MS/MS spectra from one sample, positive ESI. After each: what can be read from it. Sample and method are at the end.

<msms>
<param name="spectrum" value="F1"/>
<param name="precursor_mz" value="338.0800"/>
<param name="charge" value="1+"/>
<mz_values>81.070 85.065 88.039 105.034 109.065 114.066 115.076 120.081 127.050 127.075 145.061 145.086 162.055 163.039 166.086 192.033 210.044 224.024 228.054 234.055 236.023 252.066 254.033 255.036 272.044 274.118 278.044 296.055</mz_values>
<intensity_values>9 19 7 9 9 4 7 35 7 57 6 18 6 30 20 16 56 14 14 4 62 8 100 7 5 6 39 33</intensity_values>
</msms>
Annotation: Low-mass fragments fit 145.086 C7H13O3+, 145.061 C5H9N2O3+, 127.075 C7H11O2+, 127.050 C5H7N2O2+, 120.081 C8H10N+, 115.076 C6H11O2+, 109.065 C7H9O+, 88.039 C3H6NO2+, 85.065 C5H9O+, 81.070 C6H9+. Commonly read as 120.081 (phenylalanine immonium), though other structures fit. No formula scored well. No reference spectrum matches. Eluted at 75 s.

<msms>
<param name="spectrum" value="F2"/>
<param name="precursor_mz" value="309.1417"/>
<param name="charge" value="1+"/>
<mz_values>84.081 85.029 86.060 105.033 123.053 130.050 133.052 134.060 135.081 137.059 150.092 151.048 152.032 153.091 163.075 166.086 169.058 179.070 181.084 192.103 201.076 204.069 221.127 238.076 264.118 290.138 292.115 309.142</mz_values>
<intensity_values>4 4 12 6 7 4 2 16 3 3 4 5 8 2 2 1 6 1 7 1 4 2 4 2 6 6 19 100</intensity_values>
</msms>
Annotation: Best ion formula, uncertain: C13H22N2NaO5+. (p = 0.58). Eluted at 75 s.
Annotated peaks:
84.081: C5H10N+
85.029: C4H5O2+
86.060: C4H8NO+
105.033: C7H5O+
123.053: C4H8N2NaO+
130.050: C5H8NO3+
133.052: C8H7NO+•
134.060: C8H8NO+
135.081: C9H11O+
137.059: C8H9O2+
150.092: C9H12NO+
151.048: C5H8N2NaO2+
152.032: C5H7NNaO3+
153.091: C9H13O2+
163.075: C10H11O2+
166.086: C9H12NO2+
169.058: C5H10N2NaO3+
179.070: C10H11O3+
181.084: C8H14NaO3+
201.076: C9H13O5+
221.127: C10H18N2NaO2+ (C3H4O3 lost)
292.115: C13H19NNaO5+ (NH3 lost)
309.142: precursor

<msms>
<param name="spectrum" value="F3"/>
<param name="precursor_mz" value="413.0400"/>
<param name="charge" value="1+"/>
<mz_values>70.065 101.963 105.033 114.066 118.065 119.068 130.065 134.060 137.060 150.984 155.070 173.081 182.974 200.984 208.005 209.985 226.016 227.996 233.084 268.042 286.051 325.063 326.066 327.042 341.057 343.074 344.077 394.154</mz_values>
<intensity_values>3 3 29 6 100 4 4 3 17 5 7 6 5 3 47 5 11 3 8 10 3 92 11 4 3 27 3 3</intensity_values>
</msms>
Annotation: Likely iron adduct ion: FeC18H17N2O6+. (p = 0.65). Eluted at 76 s.

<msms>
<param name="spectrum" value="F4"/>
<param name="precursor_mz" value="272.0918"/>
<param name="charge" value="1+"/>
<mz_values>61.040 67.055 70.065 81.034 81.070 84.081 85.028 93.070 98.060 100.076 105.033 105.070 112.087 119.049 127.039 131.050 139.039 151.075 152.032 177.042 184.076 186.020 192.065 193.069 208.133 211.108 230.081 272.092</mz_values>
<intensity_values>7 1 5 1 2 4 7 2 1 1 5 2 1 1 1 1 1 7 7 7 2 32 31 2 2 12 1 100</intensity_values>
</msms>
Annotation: Likely formula C10H19NO4S ([M+Na]+, ion C10H19NNaO4S+). Likely class: Carboxylic acids and derivatives. (p = 0.87). Eluted at 77 s.
Ranked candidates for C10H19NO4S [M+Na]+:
N-acetylfelinine*, CC(=O)NC(CSC(C)(C)CCO)C(=O)O, p=0.38
other, p=0.62
Annotated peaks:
67.055: C5H7+
70.065: C4H8N+
81.034: C5H5O+
81.070: C6H9+
84.081: C5H10N+
85.028: C4H5O2+
93.070: C7H9+
98.060: C5H8NO+
100.076: C5H10NO+
105.033: C7H5O+
105.070: C8H9+
119.049: C8H7O+
127.039: C6H7O3+
131.050: C9H7O+
151.075: C9H11O2+
152.032: C5H7NNaO3+
184.076: C7H15NNaOS+ (C3H4O3 lost)
186.020: C5H9NNaO3S+ (C5H10O lost)
272.092: precursor

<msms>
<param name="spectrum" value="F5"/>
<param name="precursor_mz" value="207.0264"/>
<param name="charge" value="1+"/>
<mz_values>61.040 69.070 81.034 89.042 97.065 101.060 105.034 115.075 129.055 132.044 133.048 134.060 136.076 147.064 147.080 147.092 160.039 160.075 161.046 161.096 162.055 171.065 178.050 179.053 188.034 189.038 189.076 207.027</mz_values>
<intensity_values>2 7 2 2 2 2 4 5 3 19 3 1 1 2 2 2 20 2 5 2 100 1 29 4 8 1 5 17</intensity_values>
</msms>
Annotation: Best ion formula, uncertain: C8H8NaO5+. Another ion of the same compound would help confirm this. Some main peaks are unassigned, so the spectrum may be mixed. Eluted at 78 s.

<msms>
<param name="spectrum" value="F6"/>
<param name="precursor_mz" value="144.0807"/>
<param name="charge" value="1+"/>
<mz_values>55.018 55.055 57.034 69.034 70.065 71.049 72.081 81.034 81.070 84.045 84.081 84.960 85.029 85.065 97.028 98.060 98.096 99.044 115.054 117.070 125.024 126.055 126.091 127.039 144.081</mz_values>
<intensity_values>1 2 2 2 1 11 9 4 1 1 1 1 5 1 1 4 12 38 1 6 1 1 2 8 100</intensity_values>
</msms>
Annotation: Best ion formula, uncertain: C10H10N+. A better scan would help confirm this. Eluted at 79 s.

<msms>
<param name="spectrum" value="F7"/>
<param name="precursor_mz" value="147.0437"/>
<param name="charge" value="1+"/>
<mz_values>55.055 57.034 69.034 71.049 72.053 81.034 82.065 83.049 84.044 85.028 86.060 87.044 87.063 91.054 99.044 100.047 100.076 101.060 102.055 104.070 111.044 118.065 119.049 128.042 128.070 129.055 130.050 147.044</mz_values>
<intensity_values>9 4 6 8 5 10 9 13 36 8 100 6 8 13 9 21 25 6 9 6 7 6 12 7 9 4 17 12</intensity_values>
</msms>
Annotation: Ion formula C9H7O2+; adduct and structure open. A better scan would help confirm this. Some main peaks are unassigned, so the spectrum may be mixed. Eluted at 80 s.

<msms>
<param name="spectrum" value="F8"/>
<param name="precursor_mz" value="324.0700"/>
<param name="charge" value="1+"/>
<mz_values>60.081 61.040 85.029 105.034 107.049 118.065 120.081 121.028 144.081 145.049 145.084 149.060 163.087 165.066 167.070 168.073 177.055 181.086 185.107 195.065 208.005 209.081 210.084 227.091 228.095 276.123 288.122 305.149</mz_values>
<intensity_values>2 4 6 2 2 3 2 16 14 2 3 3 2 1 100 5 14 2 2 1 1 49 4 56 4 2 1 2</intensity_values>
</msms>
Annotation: Low-mass fragments fit 144.081 C10H10N+, 85.029 C4H5O2+. No formula scored well. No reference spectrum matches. Eluted at 80 s.

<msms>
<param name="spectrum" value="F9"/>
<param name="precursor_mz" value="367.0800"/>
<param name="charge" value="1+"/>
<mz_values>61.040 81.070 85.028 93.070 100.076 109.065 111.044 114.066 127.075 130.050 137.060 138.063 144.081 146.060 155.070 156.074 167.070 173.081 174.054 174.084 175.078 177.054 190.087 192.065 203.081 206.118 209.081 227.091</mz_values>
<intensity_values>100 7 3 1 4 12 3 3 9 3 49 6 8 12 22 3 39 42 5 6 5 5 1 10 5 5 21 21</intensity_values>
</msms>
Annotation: Tentative formulas, best first: C12H19N2O9S+ 0.82. Top candidate: [M+H]+ of C12H18N2O9S. Under C12H19N2O9S+: assigned ions: 227.091 C11H15O5+, 209.081 C11H13O4+, 203.081 C11H11N2O2+, 192.065 C10H10NO3+, 177.054 C10H9O3+, 175.078 C8H15O2S+, 174.054 C10H8NO2+, 173.081 C8H13O4+, 167.070 C9H11O3+, 155.070 C8H11O3+, 146.060 C9H8NO+, 144.081 C10H10N+, 137.060 C8H9O2+, 127.075 C7H11O2+, 109.065 C7H9O+, 100.076 C5H10NO+, 81.070 C6H9+. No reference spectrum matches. Eluted at 81 s.

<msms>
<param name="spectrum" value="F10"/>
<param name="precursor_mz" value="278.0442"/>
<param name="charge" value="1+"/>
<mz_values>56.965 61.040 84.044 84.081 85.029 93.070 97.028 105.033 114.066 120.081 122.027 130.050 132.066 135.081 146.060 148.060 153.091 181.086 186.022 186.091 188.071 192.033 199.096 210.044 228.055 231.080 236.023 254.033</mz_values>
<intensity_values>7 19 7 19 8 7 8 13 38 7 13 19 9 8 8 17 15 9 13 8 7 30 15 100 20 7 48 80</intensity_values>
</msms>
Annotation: Low-mass fragments fit 148.060 C5H10NO4+, 132.066 C5H10NO3+, 130.050 C5H8NO3+, 120.081 C8H10N+, 114.066 C4H8N3O+, 97.028 C5H5O2+, 93.070 C7H9+, 85.029 C4H5O2+, 84.081 C5H10N+, 84.044 C4H6NO+. Commonly read as 84.081 (lysine or pipecolate immonium), though other structures fit. No formula scored well. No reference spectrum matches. Eluted at 81 s.

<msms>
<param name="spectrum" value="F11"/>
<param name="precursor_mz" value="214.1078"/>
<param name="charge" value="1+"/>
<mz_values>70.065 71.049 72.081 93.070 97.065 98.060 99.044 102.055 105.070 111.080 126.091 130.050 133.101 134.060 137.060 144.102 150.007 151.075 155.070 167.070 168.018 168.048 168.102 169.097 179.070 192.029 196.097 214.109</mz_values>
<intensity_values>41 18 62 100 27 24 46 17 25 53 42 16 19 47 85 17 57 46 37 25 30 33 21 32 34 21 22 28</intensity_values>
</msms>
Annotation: Likely formula C10H15NO4 ([M+H]+, ion C10H16NO4+). (p = 0.80). Eluted at 82 s.
Annotated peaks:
70.065: C4H8N+
71.049: C4H7O+
72.081: C4H10N+
93.070: C7H9+
97.065: C6H9O+
98.060: C5H8NO+
99.044: C5H7O2+
102.055: C4H8NO2+
105.070: C8H9+
111.080: C7H11O+
126.091: C7H12NO+ (C3H4O3 lost)
130.050: C5H8NO3+ (C5H8O lost)
134.060: C8H8NO+ (C2H8O3 lost)
137.060: C8H9O2+ (C2H7NO2 lost)
144.102: C7H14NO2+ (C3H2O2 lost)
151.075: C9H11O2+ (CH5NO2 lost)
155.070: C8H11O3+ (C2H5NO lost)
167.070: C9H11O3+ (CH5NO lost)
168.102: C9H14NO2+ (CH2O2 lost)
179.070: C10H11O3+ (H2O + NH3 lost)
196.097: C10H14NO3+ (H2O lost)
214.109: precursor

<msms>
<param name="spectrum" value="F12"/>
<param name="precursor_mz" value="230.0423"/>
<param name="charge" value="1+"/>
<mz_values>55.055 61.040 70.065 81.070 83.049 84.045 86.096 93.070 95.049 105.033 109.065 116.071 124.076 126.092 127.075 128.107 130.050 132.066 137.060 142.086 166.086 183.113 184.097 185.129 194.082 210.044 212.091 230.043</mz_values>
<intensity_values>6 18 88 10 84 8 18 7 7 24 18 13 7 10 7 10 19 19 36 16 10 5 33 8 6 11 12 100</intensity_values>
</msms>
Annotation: Best ion formula, uncertain: C7H13KNO5+. (p = 0.63). Eluted at 83 s.
Annotated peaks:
55.055: C4H7+
70.065: C4H8N+
81.070: C6H9+
83.049: C5H7O+
84.045: C4H6NO+
86.096: C5H12N+
93.070: C7H9+
95.049: C6H7O+
105.033: C7H5O+
109.065: C7H9O+
116.071: C5H10NO2+
127.075: C7H11O2+
130.050: C5H8NO3+ (C2H5KO2 lost)
132.066: C5H10NO3+ (C2H3KO2 lost)
230.043: precursor

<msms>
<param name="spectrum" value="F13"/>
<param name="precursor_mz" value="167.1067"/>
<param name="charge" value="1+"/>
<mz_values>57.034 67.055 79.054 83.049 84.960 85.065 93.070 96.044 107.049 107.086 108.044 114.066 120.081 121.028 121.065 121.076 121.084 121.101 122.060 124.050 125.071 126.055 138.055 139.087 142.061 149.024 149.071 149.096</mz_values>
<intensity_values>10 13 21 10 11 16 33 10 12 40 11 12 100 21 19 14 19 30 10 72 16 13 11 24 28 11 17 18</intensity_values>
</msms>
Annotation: Losses from the precursor: H2O to 149.096, CH2O2 to 121.101, C2H6O to 121.065, C2H4O2 to 107.086. Low-mass fragments fit 149.096 C10H13O+, 139.087 C7H11N2O+, 125.071 C6H9N2O+, 124.050 C5H6N3O+, 122.060 C7H8NO+, 121.101 C9H13+, 121.076 C7H9N2+, 121.065 C8H9O+, 120.081 C8H10N+, 108.044 C6H6NO+, 107.086 C8H11+, 107.049 C7H7O+, 96.044 C5H6NO+, 93.070 C7H9+, 85.065 C5H9O+, 83.049 C5H7O+, 79.054 C6H7+, 67.055 C5H7+, 57.034 C3H5O+. Commonly read as 120.081 (phenylalanine immonium), though other structures fit. No formula scored well. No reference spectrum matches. Eluted at 83 s.

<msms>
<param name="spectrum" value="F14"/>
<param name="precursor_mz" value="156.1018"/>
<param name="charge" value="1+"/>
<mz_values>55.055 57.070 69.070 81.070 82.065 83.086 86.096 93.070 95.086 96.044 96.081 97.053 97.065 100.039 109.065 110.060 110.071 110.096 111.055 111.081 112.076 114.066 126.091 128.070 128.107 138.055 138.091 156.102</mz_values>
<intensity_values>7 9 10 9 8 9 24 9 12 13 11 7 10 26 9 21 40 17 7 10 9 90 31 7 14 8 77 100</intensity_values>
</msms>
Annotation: Ion formula C8H14NO2+; adduct and structure open. (p = 0.97). Eluted at 84 s.
Annotated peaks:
55.055: C4H7+
57.070: C4H9+ (C4H5NO2 lost)
69.070: C5H9+ (C3H5NO2 lost)
81.070: C6H9+ (C2H5NO2 lost)
82.065: C5H8N+ (C3H6O2 lost)
83.086: C6H11+ (C2H3NO2 lost)
86.096: C5H12N+ (C3H2O2 lost)
93.070: C7H9+ (CH5NO2 lost)
95.086: C7H11+ (CH3NO2 lost)
96.044: C5H6NO+ (C3H8O lost)
96.081: C6H10N+ (C2H4O2 lost)
97.065: C6H9O+ (C2H5NO lost)
100.039: C4H6NO2+ (C4H8 lost)
109.065: C7H9O+ (CH5NO lost)
110.060: C6H8NO+ (C2H6O lost)
110.096: C7H12N+ (CH2O2 lost)
111.081: C7H11O+ (CH3NO lost)
112.076: C6H10NO+ (C2H4O lost)
126.091: C7H12NO+ (CH2O lost)
128.070: C6H10NO2+ (C2H4 lost)
128.107: C7H14NO+ (CO lost)
138.091: C8H12NO+ (H2O lost)
156.102: precursor

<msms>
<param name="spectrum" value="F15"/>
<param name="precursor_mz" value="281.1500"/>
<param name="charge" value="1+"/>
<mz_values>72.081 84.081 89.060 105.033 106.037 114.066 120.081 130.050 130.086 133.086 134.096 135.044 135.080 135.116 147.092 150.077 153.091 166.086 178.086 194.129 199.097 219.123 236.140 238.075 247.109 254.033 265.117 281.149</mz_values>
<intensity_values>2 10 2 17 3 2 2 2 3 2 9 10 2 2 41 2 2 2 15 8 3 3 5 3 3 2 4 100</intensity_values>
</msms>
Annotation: Low-mass fragments fit 147.092 C9H11N2+, 134.096 C9H12N+, 133.086 C6H13O3+, 130.086 C6H12NO2+, 120.081 C8H10N+, 84.081 C5H10N+, 72.081 C4H10N+. Commonly read as 84.081 (lysine or pipecolate immonium), though other structures fit. Tentative formulas, best first: C14H21N2O4+ 0.13. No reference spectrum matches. Eluted at 84 s.

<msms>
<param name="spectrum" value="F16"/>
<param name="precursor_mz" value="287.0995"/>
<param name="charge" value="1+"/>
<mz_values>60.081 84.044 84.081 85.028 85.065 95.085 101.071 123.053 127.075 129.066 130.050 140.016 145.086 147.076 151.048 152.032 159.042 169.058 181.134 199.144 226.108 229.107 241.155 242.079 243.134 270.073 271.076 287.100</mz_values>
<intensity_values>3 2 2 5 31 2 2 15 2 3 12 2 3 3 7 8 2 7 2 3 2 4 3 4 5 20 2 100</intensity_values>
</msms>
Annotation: [M+Na]+ of C13H16N2O4; best candidate, uncertain: Phenylacetylglutamine, NC(=O)CCC(NC(=O)Cc1ccccc1)C(=O)O. Likely class: Carboxylic acids and derivatives. (p = 0.65). Eluted at 85 s.
Ranked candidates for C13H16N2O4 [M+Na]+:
Phenylacetylglutamine, NC(=O)CCC(NC(=O)Cc1ccccc1)C(=O)O, p=0.65
other, p=0.35
Annotated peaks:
60.081: C3H10N+
84.044: C4H6NO+
84.081: C5H10N+
85.028: C4H5O2+
85.065: C5H9O+
95.085: C7H11+
101.071: C4H9N2O+
123.053: C4H8N2NaO+
127.075: C7H11O2+
129.066: C5H9N2O2+
130.050: C5H8NO3+
145.086: C7H13O3+
147.076: C5H11N2O3+
151.048: C5H8N2NaO2+
152.032: C5H7NNaO3+
159.042: C8H8NaO2+
169.058: C5H10N2NaO3+
229.107: C12H16NNaO2+•
242.079: C12H13NNaO3+ (CH3NO lost)
270.073: C13H13NNaO4+ (NH3 lost)
287.100: precursor

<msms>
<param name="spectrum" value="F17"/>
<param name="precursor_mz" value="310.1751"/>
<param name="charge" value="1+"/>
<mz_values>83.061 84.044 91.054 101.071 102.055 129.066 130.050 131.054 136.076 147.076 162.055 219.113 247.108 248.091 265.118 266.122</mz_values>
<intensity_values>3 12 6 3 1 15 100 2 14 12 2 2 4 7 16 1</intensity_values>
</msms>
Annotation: Best ion formula, uncertain: C15H24N3O4+. Likely class: Carboxylic acids and derivatives. (p = 0.89). Eluted at 85 s.
Annotated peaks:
84.044: C4H6NO+
91.054: C7H7+
129.066: C5H9N2O2+
130.050: C5H8NO3+
136.076: C8H10NO+
147.076: C5H11N2O3+
265.118: C13H17N2O4+ (C2H7N lost)

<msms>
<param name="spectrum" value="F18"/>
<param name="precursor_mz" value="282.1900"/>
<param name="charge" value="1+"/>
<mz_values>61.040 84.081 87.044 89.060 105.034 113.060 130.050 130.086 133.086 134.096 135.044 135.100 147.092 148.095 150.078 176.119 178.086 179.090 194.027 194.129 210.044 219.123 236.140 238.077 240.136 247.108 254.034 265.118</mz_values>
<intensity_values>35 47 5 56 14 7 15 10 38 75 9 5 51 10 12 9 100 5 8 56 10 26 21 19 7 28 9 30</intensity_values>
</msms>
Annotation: Best ion formula, uncertain: C12H28NO6+. Another ion of the same compound would help confirm this. Eluted at 85 s.

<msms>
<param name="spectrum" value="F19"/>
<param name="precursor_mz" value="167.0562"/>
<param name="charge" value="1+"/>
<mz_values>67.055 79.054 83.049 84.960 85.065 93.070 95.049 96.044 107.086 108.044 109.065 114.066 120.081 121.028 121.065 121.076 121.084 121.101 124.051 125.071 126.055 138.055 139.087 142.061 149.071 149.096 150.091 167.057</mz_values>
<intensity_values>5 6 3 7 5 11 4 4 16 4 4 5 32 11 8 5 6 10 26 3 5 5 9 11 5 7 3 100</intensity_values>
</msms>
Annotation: Likely formula C6H6N4O2 ([M+H]+, ion C6H7N4O2+). Eluted at 85 s.

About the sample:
Organism: Homo sapiens
MS platform: Q Exactive
Preparation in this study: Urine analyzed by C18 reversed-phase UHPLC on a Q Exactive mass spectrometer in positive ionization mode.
Clinical group: type 1 diabetes
Method: C18 RP-UHPLC positive mode, Q Exactive
Material: urine
Study: SEED Grants - - Urine
Keywords: GNPS, Urine, SEED Grants, Metabolomics
